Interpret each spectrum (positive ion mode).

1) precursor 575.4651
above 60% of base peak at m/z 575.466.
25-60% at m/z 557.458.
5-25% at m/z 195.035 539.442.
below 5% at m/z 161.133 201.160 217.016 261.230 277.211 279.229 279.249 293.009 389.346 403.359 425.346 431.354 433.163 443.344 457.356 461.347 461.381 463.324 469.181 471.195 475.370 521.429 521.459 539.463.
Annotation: Best ion formula, uncertain: C36H63O5+. (p = 0.74). Eluted at 189 s.
Peak formulas, by exact mass: 403.359: C27H47O2+ (C9H16O3 lost) | 431.354: C28H47O3+ (C8H16O2 lost) | 461.381: C33H49O+ (C3H14O4 lost) | 521.459: C33H61O4+ (C3H2O lost) | 557.458: C36H61O4+ (H2O lost) | 575.466: precursor

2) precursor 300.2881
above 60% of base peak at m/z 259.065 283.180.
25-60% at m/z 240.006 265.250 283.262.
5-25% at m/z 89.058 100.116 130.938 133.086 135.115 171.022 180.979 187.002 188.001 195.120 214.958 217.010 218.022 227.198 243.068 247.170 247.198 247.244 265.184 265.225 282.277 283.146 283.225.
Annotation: Mass differences fit NH3 to 283.262. Eluted at 210 s.

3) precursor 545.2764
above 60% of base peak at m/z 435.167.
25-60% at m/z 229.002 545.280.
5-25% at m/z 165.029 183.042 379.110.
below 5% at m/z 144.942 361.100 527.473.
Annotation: Candidate ion formulas, none certain: C25H48NaO7P2+ (70% of fragment height). Eluted at 188 s.

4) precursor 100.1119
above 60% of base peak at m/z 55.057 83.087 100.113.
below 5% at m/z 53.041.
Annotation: Composition C6H14N+; not identified further. This scan alone may not settle the call. Eluted at 195 s.

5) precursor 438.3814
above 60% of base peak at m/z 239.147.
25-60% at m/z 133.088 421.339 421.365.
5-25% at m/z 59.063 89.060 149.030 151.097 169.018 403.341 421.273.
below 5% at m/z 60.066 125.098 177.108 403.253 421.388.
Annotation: Composition C23H52NO6+; not identified further. This scan alone may not settle the call. Eluted at 179 s.

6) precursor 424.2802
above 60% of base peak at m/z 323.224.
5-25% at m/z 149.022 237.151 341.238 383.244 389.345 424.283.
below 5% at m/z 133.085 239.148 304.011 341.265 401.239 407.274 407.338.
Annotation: Candidate ion formulas, none certain: C22H38N3O5+ (50% of fragment height). Eluted at 200 s.

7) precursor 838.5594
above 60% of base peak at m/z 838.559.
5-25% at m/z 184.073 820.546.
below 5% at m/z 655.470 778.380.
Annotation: Likely formula C46H80NO10P ([M+H]+, ion C46H81NO10P+). Likely class: Glycerophospholipids. (p = 0.78). Eluted at 223 s.
Peak formulas, by exact mass: 184.073: C5H15NO4P+ | 820.546: C46H79NO9P+ (H2O lost) | 838.559: precursor

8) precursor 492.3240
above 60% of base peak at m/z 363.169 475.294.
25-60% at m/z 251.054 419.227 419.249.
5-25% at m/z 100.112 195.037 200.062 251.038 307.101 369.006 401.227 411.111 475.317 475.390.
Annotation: Best ion formula, uncertain: C28H47NO4P+. This scan alone may not settle the call. Eluted at 201 s.

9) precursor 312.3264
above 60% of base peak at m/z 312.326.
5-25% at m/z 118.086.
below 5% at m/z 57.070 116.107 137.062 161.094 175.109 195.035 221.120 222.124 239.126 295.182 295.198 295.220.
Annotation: Small ions: 57.070 C4H9+. Eluted at 272 s.

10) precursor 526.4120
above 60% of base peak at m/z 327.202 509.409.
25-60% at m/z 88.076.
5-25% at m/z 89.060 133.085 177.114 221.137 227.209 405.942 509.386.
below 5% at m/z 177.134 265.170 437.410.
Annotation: Small ions: 89.060 C4H9O2+, 88.076 C4H10NO+. Eluted at 247 s.

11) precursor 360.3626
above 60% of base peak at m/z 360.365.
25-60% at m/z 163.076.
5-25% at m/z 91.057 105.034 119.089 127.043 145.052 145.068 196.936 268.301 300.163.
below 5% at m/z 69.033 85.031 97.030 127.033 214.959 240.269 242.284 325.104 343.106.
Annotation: Best ion formula, uncertain: C25H46N+. This spectrum alone may not be enough to confirm it. Eluted at 182 s.

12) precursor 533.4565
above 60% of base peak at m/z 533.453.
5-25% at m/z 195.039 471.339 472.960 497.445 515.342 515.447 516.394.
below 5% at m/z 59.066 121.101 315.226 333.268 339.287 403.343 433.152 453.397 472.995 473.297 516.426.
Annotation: Mass differences fit H2O to 515.447. Small ions: 121.101 C9H13+. Eluted at 183 s.

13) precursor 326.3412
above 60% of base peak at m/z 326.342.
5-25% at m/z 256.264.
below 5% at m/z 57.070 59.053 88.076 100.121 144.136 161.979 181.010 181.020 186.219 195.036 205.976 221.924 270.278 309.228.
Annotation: Likely formula C21H43NO ([M+H]+, ion C21H44NO+). (p = 0.77). Eluted at 254 s.
Chance of each structure for C21H43NO [M+H]+: 0.26 N-(3-methylbutyl)hexadecanamide, CCCCCCCCCCCCCCCC(=O)NCCC(C)C | 0.07 amylamine-C16:0, CCCCCCCCCCCCCCCC(=O)NCCCCC | 0.05 N-butylheptadecanamide, CCCCCCCCCCCCCCCCC(=O)NCCCC | 0.62 something else
Peak formulas, by exact mass: 57.070: C4H9+ | 88.076: C4H10NO+ | 256.264: C16H34NO+ (C5H10 lost) | 326.342: precursor

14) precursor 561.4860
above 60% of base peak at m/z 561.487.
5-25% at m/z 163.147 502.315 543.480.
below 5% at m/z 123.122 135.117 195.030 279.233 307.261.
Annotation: Best ion formula, uncertain: C36H65O4+. Eluted at 180 s.

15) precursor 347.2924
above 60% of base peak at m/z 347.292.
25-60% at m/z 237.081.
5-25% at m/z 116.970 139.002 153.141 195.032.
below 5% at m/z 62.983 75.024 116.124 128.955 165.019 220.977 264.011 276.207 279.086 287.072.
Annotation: Composition C21H40NaO2+; not identified further. This ion alone may not settle the call. Eluted at 249 s.

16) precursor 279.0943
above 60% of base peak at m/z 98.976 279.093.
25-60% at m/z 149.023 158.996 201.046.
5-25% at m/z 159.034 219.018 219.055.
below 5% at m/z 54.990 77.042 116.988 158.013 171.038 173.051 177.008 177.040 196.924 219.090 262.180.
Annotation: Composition C18H16OP+; not identified further. Some main peaks are unassigned, so the spectrum may be mixed. Eluted at 203 s.

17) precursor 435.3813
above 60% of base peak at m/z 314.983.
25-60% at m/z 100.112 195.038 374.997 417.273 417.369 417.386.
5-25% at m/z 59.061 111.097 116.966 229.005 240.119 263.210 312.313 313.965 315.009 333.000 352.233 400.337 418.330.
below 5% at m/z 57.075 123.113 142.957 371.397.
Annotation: Small ions: 100.112 C6H14N+, 59.061 C2H7N2+. Eluted at 244 s.

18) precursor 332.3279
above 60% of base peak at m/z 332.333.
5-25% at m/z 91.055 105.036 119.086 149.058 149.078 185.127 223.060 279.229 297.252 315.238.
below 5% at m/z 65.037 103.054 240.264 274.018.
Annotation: Small ions: 119.086 C9H11+, 103.054 C8H7+, 91.055 C7H7+. Often a marker: 91.055 (benzyl or tropylium); isomers are possible. Eluted at 185 s.

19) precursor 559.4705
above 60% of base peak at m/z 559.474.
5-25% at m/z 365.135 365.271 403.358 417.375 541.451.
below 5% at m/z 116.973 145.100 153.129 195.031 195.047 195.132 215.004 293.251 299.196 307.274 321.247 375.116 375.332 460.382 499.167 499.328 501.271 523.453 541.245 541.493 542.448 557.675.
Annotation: Mass differences fit NH3 to 542.448, 2 H2O to 523.453. Small ions: 153.129 C10H17O+. Eluted at 193 s.

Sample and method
Source: Homo sapiens
Study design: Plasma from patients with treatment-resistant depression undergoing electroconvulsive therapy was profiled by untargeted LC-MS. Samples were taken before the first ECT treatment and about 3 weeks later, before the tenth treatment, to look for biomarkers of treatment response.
Material: blood plasma
Method: QTOF positive mode
Time: about 3 weeks, before tenth ECT
Treatment: electroconvulsive therapy
Clinical group: treatment-resistant depression
Project: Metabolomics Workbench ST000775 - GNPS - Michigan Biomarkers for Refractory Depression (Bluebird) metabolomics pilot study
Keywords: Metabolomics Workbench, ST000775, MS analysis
